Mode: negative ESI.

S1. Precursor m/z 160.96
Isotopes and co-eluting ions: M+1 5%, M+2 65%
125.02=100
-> Tentative composition C6H3Cl2O-. A better scan would help confirm this. Observed at 2803 s. Collision energy 35.

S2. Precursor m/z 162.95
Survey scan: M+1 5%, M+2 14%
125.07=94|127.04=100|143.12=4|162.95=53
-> Tentative composition C6H3Cl2O-. What was isolated is the M+2 isotope of that ion. Observed at 2803 s. Collision energy 35.

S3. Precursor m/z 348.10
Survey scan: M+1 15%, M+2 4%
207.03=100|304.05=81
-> [M-H]- of C16H19N3O4S; a weak lead is Ampicillin, CC1(C)SC2C(NC(=O)C(N)c3ccccc3)C(=O)N2C1C(=O)O or something close to it. A better scan would help confirm this. Observed at 2804 s. Collision energy 35.
Ranked candidates for C16H19N3O4S [M-H]-: Ampicillin, CC1(C)SC2C(NC(=O)C(N)c3ccccc3)C(=O)N2C1C(=O)O 56% | CC1(C)SC2CN(NC(=O)Cc3ccccc3)C(=O)N2C1C(=O)O 6% | Penicillin T, CC1(C)SC2C(NC(=O)Cc3ccc(N)cc3)C(=O)N2C1C(=O)O 6% | cephradine, CC1=C(C(=O)O)N2C(=O)C(NC(=O)C(N)C3=CCC=CC3)C2SC1 4% | not listed 28%

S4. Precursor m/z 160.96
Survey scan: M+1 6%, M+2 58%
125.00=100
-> Tentative composition C6H3Cl2O-. A better scan would help confirm this. Observed at 2805 s. Collision energy 35.

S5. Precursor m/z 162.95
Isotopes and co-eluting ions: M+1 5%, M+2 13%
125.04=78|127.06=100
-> Tentative composition C6H3Cl2O-. What was isolated is the M+2 isotope of that ion. Observed at 2805 s. Collision energy 35.

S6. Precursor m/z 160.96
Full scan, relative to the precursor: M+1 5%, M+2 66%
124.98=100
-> Tentative composition C6H3Cl2O-. A better scan would help confirm this. Observed at 2806 s. Collision energy 35.

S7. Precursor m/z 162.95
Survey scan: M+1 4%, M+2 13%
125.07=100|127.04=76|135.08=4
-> Tentative composition C6H3Cl2O-. What was isolated is the M+2 isotope of that ion. Observed at 2807 s. Collision energy 35.

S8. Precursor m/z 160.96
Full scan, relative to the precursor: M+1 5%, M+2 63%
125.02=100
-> Tentative composition C6H3Cl2O-. A better scan would help confirm this. Observed at 2808 s. Collision energy 35.

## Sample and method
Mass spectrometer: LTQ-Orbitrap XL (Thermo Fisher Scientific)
This injection: blank injection
Title: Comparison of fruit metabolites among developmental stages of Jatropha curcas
